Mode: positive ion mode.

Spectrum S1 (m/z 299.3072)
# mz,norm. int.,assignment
268.265,100.0,C17H34NO+ loss of CH5N
299.307,73.7,C18H39N2O+ (precursor)
282.280,15.0,C18H36NO+ loss of NH3
-> Tentatively N-[3-(methylamino)propyl]tetradecanamide, CCCCCCCCCCCCCC(=O)NCCCNC or a related isomer (C18H38N2O, [M+H]+). (p = 0.51). Retention 444 s.
Structure candidates for C18H38N2O [M+H]+, most likely first: N-[3-(methylamino)propyl]tetradecanamide, CCCCCCCCCCCCCC(=O)NCCCNC 0.42 | other 0.58

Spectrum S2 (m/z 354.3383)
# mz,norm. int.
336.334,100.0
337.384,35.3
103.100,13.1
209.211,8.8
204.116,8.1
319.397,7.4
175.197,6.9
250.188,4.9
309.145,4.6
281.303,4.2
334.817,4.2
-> Best ion formula, uncertain: C22H44NO2+. Much of the strong signal is not assigned to this ion. Retention 518 s.

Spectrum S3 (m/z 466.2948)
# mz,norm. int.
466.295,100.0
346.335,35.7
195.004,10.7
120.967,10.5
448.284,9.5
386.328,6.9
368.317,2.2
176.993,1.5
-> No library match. No confident formula. Precursor loses H2O to 448.284, HPO3 to 386.328. Retention 490 s.

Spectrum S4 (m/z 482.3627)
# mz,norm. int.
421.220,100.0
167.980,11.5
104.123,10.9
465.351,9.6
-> Composition C24H53NO6P+; not identified further. This scan alone may not settle the call. Much of the strong signal is not assigned to this ion. Retention 513 s.

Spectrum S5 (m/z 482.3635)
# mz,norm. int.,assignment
104.107,100.0,C5H14NO+
482.363,49.6,C24H53NO6P+ (precursor)
184.074,17.5,C5H15NO4P+
-> Likely the lipid LPC O-16:0 (C24H52NO6P, [M+H]+). (p = 0.84). Retention 503 s.

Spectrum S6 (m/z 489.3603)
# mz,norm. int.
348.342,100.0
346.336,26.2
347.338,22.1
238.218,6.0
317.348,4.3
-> Best ion formula, uncertain: C30H49O5+. This scan alone may not settle the call. Retention 485 s.

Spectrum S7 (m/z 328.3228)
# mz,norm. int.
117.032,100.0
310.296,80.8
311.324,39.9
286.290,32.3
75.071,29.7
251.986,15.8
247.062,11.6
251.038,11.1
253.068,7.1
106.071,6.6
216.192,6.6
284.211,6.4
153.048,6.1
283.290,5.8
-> Composition C20H42NO2+; not identified further. This scan alone may not settle the call. Much of the strong signal is not assigned to this ion. Retention 498 s.

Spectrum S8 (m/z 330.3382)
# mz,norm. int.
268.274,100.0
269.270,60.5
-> Best ion formula, uncertain: C20H44NO2+. Retention 512 s.

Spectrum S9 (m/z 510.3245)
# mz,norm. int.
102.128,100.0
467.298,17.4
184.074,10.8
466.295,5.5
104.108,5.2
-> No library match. Formula candidates: C31H44NO5+ 0.15. Low-mass fragments fit 104.108 C5H14NO+, 102.128 C6H16N+. Retention 502 s.

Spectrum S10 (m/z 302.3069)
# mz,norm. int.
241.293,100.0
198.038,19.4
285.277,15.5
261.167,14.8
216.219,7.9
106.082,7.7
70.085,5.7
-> Best ion formula, uncertain: C18H40NO2+. Much of the strong signal is not assigned to this ion. Retention 515 s.

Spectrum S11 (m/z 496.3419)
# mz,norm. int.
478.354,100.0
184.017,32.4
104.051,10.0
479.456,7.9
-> Best ion formula, uncertain: C24H51NO7P+. Much of the strong signal is not assigned to this ion. Retention 470 s.

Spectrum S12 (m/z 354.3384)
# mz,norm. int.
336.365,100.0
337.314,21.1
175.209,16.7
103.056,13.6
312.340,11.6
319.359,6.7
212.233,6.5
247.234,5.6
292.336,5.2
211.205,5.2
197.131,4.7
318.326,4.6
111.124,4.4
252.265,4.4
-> Best ion formula, uncertain: C22H44NO2+. Much of the strong signal is not assigned to this ion. Retention 507 s.

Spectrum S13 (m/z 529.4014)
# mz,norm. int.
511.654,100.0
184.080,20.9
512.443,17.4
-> Best ion formula, uncertain: C32H53N2O4+. This scan alone may not settle the call. Much of the strong signal is not assigned to this ion. Retention 477 s.

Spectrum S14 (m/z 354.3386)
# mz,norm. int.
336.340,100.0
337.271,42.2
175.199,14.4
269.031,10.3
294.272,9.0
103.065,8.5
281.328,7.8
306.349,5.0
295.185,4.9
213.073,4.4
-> Best ion formula, uncertain: C22H44NO2+. This scan alone may not settle the call. Much of the strong signal is not assigned to this ion. Retention 497 s.

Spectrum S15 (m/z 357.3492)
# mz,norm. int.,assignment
296.296,100.0,C19H38NO+ loss of C2H7NO
357.352,16.1,C21H45N2O2+ (precursor)
-> Ion C21H45N2O2+, likely [M+H]+ of C21H44N2O2; structure open. This scan alone may not settle the call. (p = 0.91). Retention 491 s.
Structure candidates for C21H44N2O2 [M+H]+, most likely first: 3-(hexadecanoylamino)-N,N-dimethylpropan-1-amine oxide, CCCCCCCCCCCCCCCC(=O)NCCC[N+](C)(C)[O-] 0.45 | other 0.55

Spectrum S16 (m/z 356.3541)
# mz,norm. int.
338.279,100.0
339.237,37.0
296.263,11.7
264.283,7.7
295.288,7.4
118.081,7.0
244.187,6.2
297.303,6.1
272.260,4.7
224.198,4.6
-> Best ion formula, uncertain: C22H46NO2+. Much of the strong signal is not assigned to this ion. Retention 507 s.

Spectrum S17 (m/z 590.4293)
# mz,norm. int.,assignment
133.087,100.0,
291.234,68.2,C19H31O2+
247.207,41.0,C17H27O+
165.092,32.6,C10H13O2+
177.113,29.2,
121.065,26.5,C8H9O+
209.119,14.4,C12H17O3+
147.081,11.5,C10H11O+
447.263,7.2,
149.097,6.1,C10H13O+
273.222,5.6,C19H29O+
191.108,4.7,C12H15O2+
573.406,4.7,
131.071,4.0,C6H11O3+
-> Tentatively CCCCCCCCCc1ccc(OCCOCCOCCOCCOCCOCCOCCOCCO)cc1 or a related isomer (C31H56O9, [M+NH4]+). (p = 0.52). Retention 445 s.
Structure candidates for C31H56O9 [M+NH4]+, most likely first: CCCCCCCCCc1ccc(OCCOCCOCCOCCOCCOCCOCCOCCO)cc1 0.29 | CCC(C)CCC(CC)c1ccc(OCCOCCOCCOCCOCCOCCOCCOCCO)cc1 0.04 | CCCCCCC(C)(C)c1ccc(OCCOCCOCCOCCOCCOCCOCCOCCO)cc1 0.04 | CCCCC(CCCC)c1ccc(OCCOCCOCCOCCOCCOCCOCCOCCO)cc1 0.03 | other 0.60

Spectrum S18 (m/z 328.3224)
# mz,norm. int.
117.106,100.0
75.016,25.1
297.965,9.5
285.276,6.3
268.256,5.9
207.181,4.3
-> Composition C20H42NO2+; not identified further. Much of the strong signal is not assigned to this ion. Retention 458 s.

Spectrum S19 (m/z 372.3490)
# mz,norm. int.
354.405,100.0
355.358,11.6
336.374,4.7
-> Best ion formula, uncertain: C22H46NO3+. This scan alone may not settle the call. Much of the strong signal is not assigned to this ion. Retention 506 s.

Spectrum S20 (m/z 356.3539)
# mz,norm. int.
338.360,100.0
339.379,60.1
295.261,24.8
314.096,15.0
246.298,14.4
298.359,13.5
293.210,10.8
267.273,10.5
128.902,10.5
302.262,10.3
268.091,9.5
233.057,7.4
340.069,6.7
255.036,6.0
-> Best ion formula, uncertain: C22H46NO2+. Much of the strong signal is not assigned to this ion. Retention 464 s.

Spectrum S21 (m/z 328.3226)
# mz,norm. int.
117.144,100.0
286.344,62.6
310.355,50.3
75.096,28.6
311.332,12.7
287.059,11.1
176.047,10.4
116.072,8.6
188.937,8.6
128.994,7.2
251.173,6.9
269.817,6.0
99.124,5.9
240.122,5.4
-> Best ion formula, uncertain: C20H42NO2+. Much of the strong signal is not assigned to this ion. Retention 448 s.

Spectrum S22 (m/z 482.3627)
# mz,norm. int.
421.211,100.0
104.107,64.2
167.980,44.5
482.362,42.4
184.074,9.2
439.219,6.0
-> Composition C24H53NO6P+; not identified further. This scan alone may not settle the call. Retention 513 s.

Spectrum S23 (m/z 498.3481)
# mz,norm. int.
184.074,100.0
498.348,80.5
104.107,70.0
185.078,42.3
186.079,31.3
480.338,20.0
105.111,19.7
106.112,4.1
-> Best ion formula, uncertain: C24H51NO7P+. Class: Glycerophospholipids. What was isolated is the M+2 isotope of that ion. (p = 0.89). Retention 463 s.

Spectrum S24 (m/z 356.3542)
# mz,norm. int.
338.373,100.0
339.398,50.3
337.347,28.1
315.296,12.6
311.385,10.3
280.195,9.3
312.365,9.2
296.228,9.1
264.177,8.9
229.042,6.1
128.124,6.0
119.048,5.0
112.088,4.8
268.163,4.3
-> Best ion formula, uncertain: C22H46NO2+. Much of the strong signal is not assigned to this ion. Retention 497 s.

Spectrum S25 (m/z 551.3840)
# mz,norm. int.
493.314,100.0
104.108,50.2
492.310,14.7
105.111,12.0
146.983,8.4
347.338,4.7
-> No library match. No confident formula. Precursor loses C3H9N to 492.310. Low-mass fragments fit 104.108 C5H14NO+. Commonly read as 104.108 (choline), though other structures fit. Retention 480 s.

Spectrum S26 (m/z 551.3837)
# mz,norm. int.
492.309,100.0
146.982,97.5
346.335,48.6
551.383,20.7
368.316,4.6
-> Best ion formula, uncertain: C32H52N2NaO4+. Another ion of the same compound would help confirm this. Retention 455 s.

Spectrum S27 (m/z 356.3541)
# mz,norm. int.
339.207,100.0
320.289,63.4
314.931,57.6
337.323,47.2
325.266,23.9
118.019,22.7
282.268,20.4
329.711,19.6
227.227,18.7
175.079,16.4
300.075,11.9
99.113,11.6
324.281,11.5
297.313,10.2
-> Best ion formula, uncertain: C22H46NO2+. Much of the strong signal is not assigned to this ion. Retention 483 s.

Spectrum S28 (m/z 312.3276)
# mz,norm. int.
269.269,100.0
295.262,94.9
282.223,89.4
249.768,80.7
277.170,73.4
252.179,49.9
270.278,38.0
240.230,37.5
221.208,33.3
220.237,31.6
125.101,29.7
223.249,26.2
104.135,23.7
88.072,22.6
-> Best ion formula, uncertain: C20H42NO+. This scan alone may not settle the call. Much of the strong signal is not assigned to this ion. Retention 513 s.

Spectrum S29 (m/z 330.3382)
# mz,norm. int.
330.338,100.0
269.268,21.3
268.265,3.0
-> Composition C20H44NO2+; not identified further. This scan alone may not settle the call. Retention 448 s.

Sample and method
Organism or sample type: Homo sapiens
Mass spectrometer: LTQ Orbitrap Velos
Study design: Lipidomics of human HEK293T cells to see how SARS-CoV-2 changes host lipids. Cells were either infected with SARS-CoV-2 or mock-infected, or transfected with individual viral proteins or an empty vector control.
Sample: time: 48 h; strain: HEK293T; material: cells; treatment: viral protein orf6 plasmid
Data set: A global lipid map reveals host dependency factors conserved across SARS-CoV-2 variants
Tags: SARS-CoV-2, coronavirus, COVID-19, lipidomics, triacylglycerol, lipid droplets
